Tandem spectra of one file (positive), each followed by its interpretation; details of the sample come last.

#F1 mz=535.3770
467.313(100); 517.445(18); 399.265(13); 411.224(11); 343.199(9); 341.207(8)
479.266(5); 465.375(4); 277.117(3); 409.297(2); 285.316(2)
Ion formula probably C35H51O4+. Class: Prenol lipids. This scan alone may not settle the call. (p = 0.75). RT = 1027 s.
Annotated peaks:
  m/z 467.313 C30H43O4+ (loss of C5H8)

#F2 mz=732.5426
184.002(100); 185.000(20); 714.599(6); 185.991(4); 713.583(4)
Ion formula probably C40H77NO8P+. The selected precursor is its M+2 isotope peak. (p = 0.57). RT = 1025 s

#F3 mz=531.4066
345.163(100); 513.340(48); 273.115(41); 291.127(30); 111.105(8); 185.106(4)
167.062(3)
Ion formula probably C30H59O5S+. This scan alone may not settle the call. Much of the strong signal is not assigned to this ion. RT = 1023 s

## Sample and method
Source given for the study: soil microbial community
Instrument: LTQ Orbitrap Velos Pro
Preparation in this study: Soil extracted with MPLEx (chloroform/methanol/water); lipid layer analysed by reversed-phase LC-MS/MS (CSH C18, 34 min gradient) on an LTQ Orbitrap Velos Pro, positive mode, HCD and CID.
Method: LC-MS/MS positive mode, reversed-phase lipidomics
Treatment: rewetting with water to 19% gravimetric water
Material: arid grassland soil
Time: 30 min after wet-up
Data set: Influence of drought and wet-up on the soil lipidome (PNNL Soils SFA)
Tags: soil lipidomics, drought, wet-up
Accession: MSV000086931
